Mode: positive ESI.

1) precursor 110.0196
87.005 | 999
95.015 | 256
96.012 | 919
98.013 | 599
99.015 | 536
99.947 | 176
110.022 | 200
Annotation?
Reads as magnesium adduct ion (MgC2H7O2Na+). A better scan would help confirm this. Confidence 0.80. Elutes at 2.0 min.

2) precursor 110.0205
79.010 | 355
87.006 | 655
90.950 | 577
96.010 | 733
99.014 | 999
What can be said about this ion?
Reads as magnesium adduct ion (MgC2H4N3O+). A better scan would help confirm this. Confidence 0.89. Elutes at 2.1 min.

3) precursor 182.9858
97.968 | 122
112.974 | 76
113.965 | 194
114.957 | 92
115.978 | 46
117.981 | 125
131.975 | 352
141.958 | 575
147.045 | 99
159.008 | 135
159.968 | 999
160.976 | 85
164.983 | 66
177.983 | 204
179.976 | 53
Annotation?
Likely inorganic or metal-containing ion. Confidence 0.80. Elutes at 2.1 min.

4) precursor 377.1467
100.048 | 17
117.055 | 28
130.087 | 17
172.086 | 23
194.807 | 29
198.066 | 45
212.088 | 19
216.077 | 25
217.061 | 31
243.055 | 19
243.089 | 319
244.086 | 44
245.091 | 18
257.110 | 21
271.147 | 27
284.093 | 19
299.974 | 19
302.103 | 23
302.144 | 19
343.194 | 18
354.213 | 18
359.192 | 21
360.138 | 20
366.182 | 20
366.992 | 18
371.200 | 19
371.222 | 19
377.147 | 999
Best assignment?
Tentatively Riboflavin, Cc1cc2nc3c(=O)[nH]c(=O)nc-3n(CC(O)C(O)C(O)CO)c2cc1C (C17H20N4O6, [M+H]+). Confidence 0.56. Elutes at 2.1 min.
Peaks:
377.147 = C17H21N4O6+ (precursor)
302.103 = C16H16NO5+ (loss of CH5N3O)
284.093 = C16H14NO4+ (loss of CH7N3O2)
244.086 = C13H12N2O3+•
243.089 = C12H11N4O2+
217.061 = C11H9N2O3+
216.077 = C11H10N3O2+
212.088 = C5H14N3O6+
198.066 = C11H8N3O+
130.087 = C6H12NO2+
117.055 = C5H9O3+
Candidates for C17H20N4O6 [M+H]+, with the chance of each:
Riboflavin, Cc1cc2nc3c(=O)[nH]c(=O)nc-3n(CC(O)C(O)C(O)CO)c2cc1C: 0.56
Cc1ccc2c(nc3c(=O)[nH]c(=O)nc-3n2CC(O)C(O)C(O)CO)c1C: 0.07
none of these: 0.37

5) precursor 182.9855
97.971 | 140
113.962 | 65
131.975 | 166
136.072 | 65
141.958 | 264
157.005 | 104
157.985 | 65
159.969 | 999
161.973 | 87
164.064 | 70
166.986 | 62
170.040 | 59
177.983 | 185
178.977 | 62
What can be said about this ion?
Likely inorganic or metal-containing ion. Confidence 0.80. Elutes at 2.1 min.

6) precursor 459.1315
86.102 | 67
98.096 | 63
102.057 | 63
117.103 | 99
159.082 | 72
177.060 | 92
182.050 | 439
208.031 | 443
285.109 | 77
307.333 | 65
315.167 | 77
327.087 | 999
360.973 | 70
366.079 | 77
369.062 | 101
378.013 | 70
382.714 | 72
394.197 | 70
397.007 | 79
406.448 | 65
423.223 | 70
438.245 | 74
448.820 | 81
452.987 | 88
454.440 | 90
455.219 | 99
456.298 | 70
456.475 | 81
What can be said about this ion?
Low-mass fragments fit 117.103 C5H13N2O+, 98.096 C6H12N+. Elutes at 2.1 min.

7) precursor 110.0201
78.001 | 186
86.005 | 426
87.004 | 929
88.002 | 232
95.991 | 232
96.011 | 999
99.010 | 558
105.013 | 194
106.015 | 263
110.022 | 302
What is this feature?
Reads as magnesium adduct ion (MgC2H4N3O+). A better scan would help confirm this. Confidence 0.90. Elutes at 2.1 min.

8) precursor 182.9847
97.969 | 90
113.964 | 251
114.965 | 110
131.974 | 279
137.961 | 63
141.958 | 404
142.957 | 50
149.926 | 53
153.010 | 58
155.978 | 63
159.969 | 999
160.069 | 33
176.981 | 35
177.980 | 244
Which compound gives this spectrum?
Likely inorganic or metal-containing ion. Confidence 0.80. Elutes at 2.2 min.

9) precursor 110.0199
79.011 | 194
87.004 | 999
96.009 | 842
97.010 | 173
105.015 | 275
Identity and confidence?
Reads as magnesium adduct ion (MgC2H7O2Na+). A better scan would help confirm this. Confidence 0.80. Elutes at 2.2 min.

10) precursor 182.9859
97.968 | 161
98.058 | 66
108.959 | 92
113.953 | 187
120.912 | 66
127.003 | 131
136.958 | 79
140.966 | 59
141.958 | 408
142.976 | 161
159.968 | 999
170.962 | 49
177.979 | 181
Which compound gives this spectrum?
Likely inorganic or metal-containing ion. Confidence 0.80. Elutes at 2.2 min.

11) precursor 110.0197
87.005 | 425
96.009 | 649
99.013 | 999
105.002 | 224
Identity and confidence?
Reads as magnesium adduct ion (MgC2H7O2Na+). A better scan would help confirm this. Confidence 0.80. Elutes at 2.2 min.

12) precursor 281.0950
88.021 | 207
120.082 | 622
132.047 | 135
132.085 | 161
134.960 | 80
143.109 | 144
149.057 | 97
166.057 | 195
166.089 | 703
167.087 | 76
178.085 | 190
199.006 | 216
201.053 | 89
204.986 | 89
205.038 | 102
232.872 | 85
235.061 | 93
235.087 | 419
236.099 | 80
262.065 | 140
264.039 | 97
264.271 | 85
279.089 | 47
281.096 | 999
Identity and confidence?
Ion formula probably C13H17N2O3S+. A better scan would help confirm this. Elutes at 2.2 min.

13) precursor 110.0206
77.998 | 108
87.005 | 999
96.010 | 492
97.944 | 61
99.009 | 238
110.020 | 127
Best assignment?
Reads as magnesium adduct ion (MgC2H4N3O+). A better scan would help confirm this. Confidence 0.90. Elutes at 2.2 min.

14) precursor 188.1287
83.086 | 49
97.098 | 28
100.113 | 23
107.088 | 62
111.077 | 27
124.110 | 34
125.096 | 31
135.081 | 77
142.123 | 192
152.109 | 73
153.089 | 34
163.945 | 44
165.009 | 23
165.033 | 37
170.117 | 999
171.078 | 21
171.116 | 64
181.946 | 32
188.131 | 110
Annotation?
Ion formula C9H18NO3+; adduct and structure open. A better scan would help confirm this. Elutes at 2.3 min.

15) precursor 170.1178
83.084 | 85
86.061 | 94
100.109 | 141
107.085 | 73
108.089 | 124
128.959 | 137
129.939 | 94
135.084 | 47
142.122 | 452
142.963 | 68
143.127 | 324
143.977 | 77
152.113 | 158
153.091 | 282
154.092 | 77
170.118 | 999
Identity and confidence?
Likely formula C9H15NO2 ([M+H]+, ion C9H16NO2+). Elutes at 2.3 min.

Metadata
Organism: Mus musculus
Instrument: maXis
Sample metadata: material: fetal intestine; treatment: Streptococcus with saline
Study: CalTech murine model autism study
Repository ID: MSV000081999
